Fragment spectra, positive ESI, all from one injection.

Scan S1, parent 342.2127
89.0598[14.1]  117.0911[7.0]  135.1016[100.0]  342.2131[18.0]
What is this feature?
Candidate ion formulas, none certain: C14H32NO8+ 0.64. Top candidate: [M+NH4]+ of C14H28O8. Under C14H32NO8+: fragment formulas: 135.1016 C6H15O3+, 117.0911 C6H13O2+, 89.0598 C4H9O2+. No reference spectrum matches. Retention 0.9 min.

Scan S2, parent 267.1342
84.0446[12.5][C4H6NO+]  121.0649[100.0][C8H9O+]  130.0500[19.2][C5H8NO3+]  138.0914[23.4][C8H12NO+]  221.1288[7.4][C12H17N2O2+ loss of CH2O2]  250.1075[23.7][C13H16NO4+ loss of NH3]  267.1339[13.7][C13H19N2O4+ (precursor)]
What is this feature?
[M+H]+ of C13H18N2O4, probably gamma-glutamyltyramine, NC(CCC(=O)NCCc1ccc(O)cc1)C(=O)O. Class: Carboxylic acids and derivatives. Retention 1.0 min.
Possible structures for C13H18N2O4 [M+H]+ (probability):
  gamma-glutamyltyramine, NC(CCC(=O)NCCc1ccc(O)cc1)C(=O)O, p=0.72
  NC(=O)CCC(NCCc1ccc(O)cc1)C(=O)O, p=0.03
  none of these, p=0.25

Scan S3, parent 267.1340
84.0446[12.3][C4H6NO+]  91.0543[2.1]  120.0808[4.8][C8H10N+]  121.0648[100.0][C8H9O+]  130.0499[14.2][C5H8NO3+]  138.0917[19.6][C8H12NO+]  166.0865[6.1][C9H12NO2+]  221.1286[8.8][C12H17N2O2+ loss of CH2O2]  250.1077[24.3][C13H16NO4+ loss of NH3]  267.1338[16.4][C13H19N2O4+ (precursor)]
Identity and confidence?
[M+H]+ of C13H18N2O4, probably gamma-glutamyltyramine, NC(CCC(=O)NCCc1ccc(O)cc1)C(=O)O. Class: Carboxylic acids and derivatives. Retention 1.2 min.
Possible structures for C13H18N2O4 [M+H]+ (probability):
  gamma-glutamyltyramine, NC(CCC(=O)NCCc1ccc(O)cc1)C(=O)O, p=0.71
  NC(=O)CCC(NCCc1ccc(O)cc1)C(=O)O, p=0.03
  none of these, p=0.26

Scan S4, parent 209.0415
88.0217[82.7][C3H6NS+]  122.0093[18.3][C3H8NS2+ loss of C3H5NO2]  192.0148[100.0][C6H10NO2S2+ loss of NH3]
What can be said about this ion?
[M+H]+ of C6H12N2O2S2, probably 2-amino-3-(dimethylcarbamothioylsulfanyl)propanoic acid, CN(C)C(=S)SCC(N)C(=O)O. Class: Carboxylic acids and derivatives. Retention 0.5 min.
Possible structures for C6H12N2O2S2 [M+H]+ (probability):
  2-amino-3-(dimethylcarbamothioylsulfanyl)propanoic acid, CN(C)C(=S)SCC(N)C(=O)O, p=0.75
  none of these, p=0.25

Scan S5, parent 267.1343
84.0445[12.7][C4H6NO+]  121.0648[100.0][C8H9O+]  130.0499[18.4][C5H8NO3+]  138.0914[25.5][C8H12NO+]  221.1288[6.8][C12H17N2O2+ loss of CH2O2]  250.1075[25.6][C13H16NO4+ loss of NH3]  267.1338[15.1][C13H19N2O4+ (precursor)]
Annotation?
[M+H]+ of C13H18N2O4, probably gamma-glutamyltyramine, NC(CCC(=O)NCCc1ccc(O)cc1)C(=O)O. Class: Carboxylic acids and derivatives. Retention 1.0 min.
Possible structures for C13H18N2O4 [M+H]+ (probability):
  gamma-glutamyltyramine, NC(CCC(=O)NCCc1ccc(O)cc1)C(=O)O, p=0.72
  NC(=O)CCC(NCCc1ccc(O)cc1)C(=O)O, p=0.03
  none of these, p=0.25

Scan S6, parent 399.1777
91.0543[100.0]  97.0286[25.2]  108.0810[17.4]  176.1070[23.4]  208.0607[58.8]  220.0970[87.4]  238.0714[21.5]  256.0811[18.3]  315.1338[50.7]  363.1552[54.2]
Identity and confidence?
Likely metal adduct ion. Retention 1.1 min.

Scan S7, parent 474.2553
85.0287[2.1]  89.0600[7.5][C4H9O2+]  97.0286[2.2]  117.0912[3.7]  135.1016[100.0][C6H15O3+]  345.1302[16.4]  474.2545[44.0][C19H40NO12+ (precursor)]
Identity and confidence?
Ion formula probably C19H40NO12+. Retention 1.0 min.

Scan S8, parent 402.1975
85.0286[20.6][C4H5O2+]  89.0598[25.2][C4H9O2+]  97.0285[9.8][C5H5O2+]  115.0754[28.2][C6H11O2+]  117.0547[10.2][C5H9O3+]  127.0388[10.3][C6H7O3+]  143.0704[100.0][C7H11O3+]  145.0496[14.7][C6H9O4+]  187.0965[36.3][C9H15O4+]  205.1073[25.3][C9H17O5+]
Annotation?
C15H32NO11+; most likely C15H28O11 as [M+NH4]+. No structure assigned. Retention 0.6 min.

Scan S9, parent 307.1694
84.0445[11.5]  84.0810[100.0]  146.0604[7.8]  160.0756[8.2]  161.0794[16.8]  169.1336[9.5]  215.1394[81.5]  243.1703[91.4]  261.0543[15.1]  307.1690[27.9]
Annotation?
Candidate ion formulas, none certain: C13H27N2O4S+ 0.66. Top candidate: [M+H]+ of C13H26N2O4S. Under C13H27N2O4S+: main product ions: 243.1703 C12H23N2O3+, 215.1394 C10H19N2O3+, 169.1336 C9H17N2O+, 160.0756 C10H10NO+, 146.0604 C9H8NO+, 84.0810 C5H10N+, 84.0445 C4H6NO+. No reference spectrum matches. Retention 1.1 min.

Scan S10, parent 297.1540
85.0287[3.6]  89.0598[37.9][C4H9O2+]  117.0910[17.8][C6H13O2+]  135.1016[100.0][C6H15O3+]
Identity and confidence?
Ion formula probably C12H25O8+. Retention 0.7 min.

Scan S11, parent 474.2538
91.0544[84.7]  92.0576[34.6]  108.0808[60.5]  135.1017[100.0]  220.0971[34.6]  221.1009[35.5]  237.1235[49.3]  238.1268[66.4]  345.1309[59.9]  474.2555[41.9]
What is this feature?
By mass alone: 135.1017 C6H15O3+, 108.0808 C7H10N+, 91.0544 C7H7+. Formula: undetermined. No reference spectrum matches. Retention 1.3 min.

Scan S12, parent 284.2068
85.0286[6.4][C4H5O2+]  88.0217[41.0]  89.0598[50.0][C4H9O2+]  122.0094[100.0]  133.0860[43.8][C6H13O3+]  138.0630[6.0]  151.0965[3.5]  177.1123[6.9]  195.1233[4.7][C8H19O5+ loss of C4H11NO]  239.1492[81.7][C10H23O6+ loss of C2H7N]
What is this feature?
Ion formula probably C12H30NO6+. The call may need more than this one scan. Retention 1.0 min.

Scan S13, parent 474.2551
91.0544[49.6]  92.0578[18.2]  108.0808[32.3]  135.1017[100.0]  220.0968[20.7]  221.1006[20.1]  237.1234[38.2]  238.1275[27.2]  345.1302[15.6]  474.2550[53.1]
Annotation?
By mass alone: 135.1017 C6H15O3+, 108.0808 C7H10N+, 91.0544 C7H7+. Formula: undetermined. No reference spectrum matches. Retention 1.1 min.

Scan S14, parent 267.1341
84.0446[13.9][C4H6NO+]  120.0809[2.8]  121.0649[100.0][C8H9O+]  130.0500[16.8][C5H8NO3+]  138.0914[25.6][C8H12NO+]  166.0865[4.3][C9H12NO2+]  221.1285[7.0][C12H17N2O2+ loss of CH2O2]  250.1075[24.8][C13H16NO4+ loss of NH3]  267.1338[15.4][C13H19N2O4+ (precursor)]
Identity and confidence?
[M+H]+ of C13H18N2O4, probably gamma-glutamyltyramine, NC(CCC(=O)NCCc1ccc(O)cc1)C(=O)O. Class: Carboxylic acids and derivatives. Retention 1.1 min.
Possible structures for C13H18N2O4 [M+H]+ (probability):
  gamma-glutamyltyramine, NC(CCC(=O)NCCc1ccc(O)cc1)C(=O)O, p=0.72
  NC(=O)CCC(NCCc1ccc(O)cc1)C(=O)O, p=0.03
  none of these, p=0.25

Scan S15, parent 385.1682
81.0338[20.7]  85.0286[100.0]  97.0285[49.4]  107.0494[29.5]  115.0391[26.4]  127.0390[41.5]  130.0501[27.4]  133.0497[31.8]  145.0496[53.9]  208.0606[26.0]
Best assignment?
By mass alone: 133.0497 C5H9O4+, 130.0501 C5H8NO3+, 127.0390 C6H7O3+, 115.0391 C5H7O3+, 107.0494 C7H7O+, 97.0285 C5H5O2+, 85.0286 C4H5O2+, 81.0338 C5H5O+. Formula: undetermined. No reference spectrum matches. Retention 0.6 min.

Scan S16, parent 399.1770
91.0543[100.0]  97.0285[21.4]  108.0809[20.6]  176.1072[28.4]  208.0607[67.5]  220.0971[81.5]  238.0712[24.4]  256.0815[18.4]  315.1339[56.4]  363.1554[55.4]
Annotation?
Likely metal adduct ion. Retention 1.3 min.

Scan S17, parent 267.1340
84.0446[12.5][C4H6NO+]  121.0648[100.0][C8H9O+]  130.0499[19.0][C5H8NO3+]  138.0914[22.0][C8H12NO+]  221.1288[6.7][C12H17N2O2+ loss of CH2O2]  250.1075[23.2][C13H16NO4+ loss of NH3]  267.1339[14.0][C13H19N2O4+ (precursor)]
Which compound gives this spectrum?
[M+H]+ of C13H18N2O4, probably gamma-glutamyltyramine, NC(CCC(=O)NCCc1ccc(O)cc1)C(=O)O. Class: Carboxylic acids and derivatives. Retention 0.7 min.
Possible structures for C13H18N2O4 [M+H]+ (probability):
  gamma-glutamyltyramine, NC(CCC(=O)NCCc1ccc(O)cc1)C(=O)O, p=0.72
  NC(=O)CCC(NCCc1ccc(O)cc1)C(=O)O, p=0.03
  none of these, p=0.25

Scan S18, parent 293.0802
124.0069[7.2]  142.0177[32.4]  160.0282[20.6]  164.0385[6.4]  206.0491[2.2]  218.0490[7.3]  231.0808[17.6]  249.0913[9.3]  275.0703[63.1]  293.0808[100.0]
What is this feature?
Probably not a sample metabolite as such: calcium adduct ion, CaC12H17N2O4+. Retention 1.2 min.

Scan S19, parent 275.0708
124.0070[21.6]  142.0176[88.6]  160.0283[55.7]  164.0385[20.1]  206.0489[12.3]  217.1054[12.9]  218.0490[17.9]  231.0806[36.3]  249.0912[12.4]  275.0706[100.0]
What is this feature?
Probably not a sample metabolite as such: calcium adduct ion, CaC12H15N2O3+. Retention 1.2 min.

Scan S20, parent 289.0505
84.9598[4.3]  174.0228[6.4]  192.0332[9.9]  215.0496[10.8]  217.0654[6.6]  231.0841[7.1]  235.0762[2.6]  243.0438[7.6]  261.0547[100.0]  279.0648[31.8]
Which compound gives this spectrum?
Neutral losses: CO to 261.0547, C2H2O3 to 215.0496. Formula: undetermined. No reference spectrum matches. Retention 1.2 min.

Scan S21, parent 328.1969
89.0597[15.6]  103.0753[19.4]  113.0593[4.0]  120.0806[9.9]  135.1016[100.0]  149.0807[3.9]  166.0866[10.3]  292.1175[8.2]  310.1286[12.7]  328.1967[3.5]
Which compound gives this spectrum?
Candidate ion formulas, none certain: C13H30NO8+ 0.79. Top candidate: [M+NH4]+ of C13H26O8. Under C13H30NO8+: assigned ions: 166.0866 C9H12NO2+, 135.1016 C6H15O3+, 113.0593 C6H9O2+, 103.0753 C5H11O2+, 89.0597 C4H9O2+. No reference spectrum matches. Retention 0.8 min.

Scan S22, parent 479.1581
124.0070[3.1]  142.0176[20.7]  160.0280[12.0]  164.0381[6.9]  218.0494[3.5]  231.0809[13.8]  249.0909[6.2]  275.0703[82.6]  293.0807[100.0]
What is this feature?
Candidate ion formulas, none certain: C22H28N2O8P+ 0.46. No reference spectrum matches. Retention 1.2 min.

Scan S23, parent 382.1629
84.0445[15.2][C4H6NO+]  88.0756[20.8][C4H10NO+]  90.0549[19.4][C3H8NO2+]  107.0492[100.0][C7H7O+]  130.0500[79.9][C5H8NO3+]  147.0764[44.7][C5H11N2O3+]  202.1075[12.7][C9H16NO4+]  220.1182[48.0][C9H18NO5+]  253.1181[53.3][C12H17N2O4+]  336.1053[16.2]
What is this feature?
Ion formula probably C17H24N3O7+. Retention 0.7 min.

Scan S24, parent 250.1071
85.0286[7.4][C4H5O2+]  88.0216[4.7]  88.0758[40.5][C4H10NO+]  93.0699[3.7]  121.0648[100.0][C8H9O+]  130.0499[88.6][C5H8NO3+]  222.0436[13.3]  232.0632[6.3]  240.0547[4.0]  250.1074[65.1][C13H16NO4+ (precursor)]
Best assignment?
Ion formula probably C13H16NO4+. This ion alone may not settle the call. Retention 0.7 min.

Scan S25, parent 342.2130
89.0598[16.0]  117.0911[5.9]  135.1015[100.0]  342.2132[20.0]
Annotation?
Candidate ion formulas, none certain: C14H32NO8+ 0.68. Top candidate: [M+NH4]+ of C14H28O8. Under C14H32NO8+: fragments: 135.1015 C6H15O3+, 117.0911 C6H13O2+, 89.0598 C4H9O2+. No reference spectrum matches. Retention 0.9 min.

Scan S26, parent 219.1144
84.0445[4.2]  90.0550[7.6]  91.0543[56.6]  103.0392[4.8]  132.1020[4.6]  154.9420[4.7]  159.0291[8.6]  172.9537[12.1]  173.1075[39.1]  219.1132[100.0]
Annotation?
By mass alone: 173.1075 C11H13N2+, 132.1020 C6H14NO2+, 91.0543 C7H7+, 90.0550 C3H8NO2+, 84.0445 C4H6NO+. Formula: undetermined. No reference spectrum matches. Retention 0.8 min.

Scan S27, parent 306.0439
88.0218[4.6][C3H6NS+]  107.0492[3.7][C7H7O+]  143.9912[17.0][C3H7NNaS2+]  160.0759[40.2]  177.1025[2.4]  185.0421[85.4]  243.1132[2.3]  289.1180[3.7]  306.0436[100.0][C9H17NNaO5S2+ (precursor)]
What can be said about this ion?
[M+Na]+ of C9H17NO5S2, probably CN(C)C(=S)SC1OC(CO)C(O)C(O)C1O. Retention 0.8 min.
Possible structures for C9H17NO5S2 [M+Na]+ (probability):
  CN(C)C(=S)SC1OC(CO)C(O)C(O)C1O, p=0.74
  none of these, p=0.26

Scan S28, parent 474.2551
85.0288[3.5]  89.0600[8.4][C4H9O2+]  97.0286[3.8]  115.0393[2.3]  117.0913[4.2][C6H13O2+]  135.1016[100.0][C6H15O3+]  345.1315[16.4]  474.2555[49.0][C19H40NO12+ (precursor)]
Best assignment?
Ion formula probably C19H40NO12+. Retention 0.9 min.

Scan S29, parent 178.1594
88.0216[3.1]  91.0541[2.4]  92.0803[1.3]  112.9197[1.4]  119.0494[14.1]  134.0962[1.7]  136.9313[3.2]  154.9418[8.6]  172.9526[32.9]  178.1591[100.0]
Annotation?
Ion formula probably C12H20N+. The call may need more than this one scan. Retention 1.2 min.

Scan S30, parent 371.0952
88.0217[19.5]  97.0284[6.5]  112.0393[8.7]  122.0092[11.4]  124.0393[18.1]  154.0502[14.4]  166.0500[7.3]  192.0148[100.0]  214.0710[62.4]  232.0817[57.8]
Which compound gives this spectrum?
By mass alone: 154.0502 C7H8NO3+, 124.0393 C6H6NO2+, 112.0393 C5H6NO2+, 97.0284 C5H5O2+. Candidate ion formulas, none certain: C12H23N2O7S2+ 0.45. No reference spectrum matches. Retention 0.6 min.

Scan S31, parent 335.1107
132.9510[6.8]  289.1044[25.5][C14H18NaO5+ loss of CH2O2]  307.1125[12.6]  335.1090[100.0][C15H20NaO7+ (precursor)]
Best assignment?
Ion formula probably C15H20NaO7+. Retention 0.8 min.
Possible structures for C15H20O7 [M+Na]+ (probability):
  Neomajucin, CC1CCC2(O)C13CC(OC(=O)C3O)C1(O)C(=O)OCC12C, p=0.12
  CC(C)(C)C1CC2OC(=O)CC2C12C(OC=O)OC(=O)C2O, p=0.07
  none of these, p=0.81

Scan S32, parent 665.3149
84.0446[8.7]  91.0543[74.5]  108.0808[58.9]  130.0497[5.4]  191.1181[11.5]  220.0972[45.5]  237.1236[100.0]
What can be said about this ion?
By mass alone: 130.0497 C5H8NO3+, 108.0808 C7H10N+, 91.0543 C7H7+, 84.0446 C4H6NO+. Candidate ion formulas, none certain: C29H49N2O15+ 0.17. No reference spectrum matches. Retention 1.2 min.

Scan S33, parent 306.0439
85.0284[2.1]  88.0216[6.0][C3H6NS+]  143.9913[16.0][C3H7NNaS2+]  185.0422[82.5]  306.0439[100.0][C9H17NNaO5S2+ (precursor)]
Which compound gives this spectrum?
[M+Na]+ of C9H17NO5S2, probably CN(C)C(=S)SC1OC(CO)C(O)C(O)C1O. Retention 0.7 min.
Possible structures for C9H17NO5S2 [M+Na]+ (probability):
  CN(C)C(=S)SC1OC(CO)C(O)C(O)C1O, p=0.75
  none of these, p=0.25

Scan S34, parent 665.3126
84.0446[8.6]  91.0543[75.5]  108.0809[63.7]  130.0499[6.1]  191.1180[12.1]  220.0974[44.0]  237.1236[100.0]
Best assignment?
By mass alone: 130.0499 C5H8NO3+, 108.0809 C7H10N+, 91.0543 C7H7+, 84.0446 C4H6NO+. Candidate ion formulas, none certain: C29H49N2O15+ 0.16. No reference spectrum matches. Retention 1.2 min.

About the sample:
Organism: Cucumis melo
Mass spectrometer: Q Exactive
Preparation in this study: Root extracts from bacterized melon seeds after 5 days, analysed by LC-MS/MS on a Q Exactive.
Setting: root position: inicio
Material: seed root
Treatment: uninoculated control
Time: 5 days
Title: Bacterized roots 3
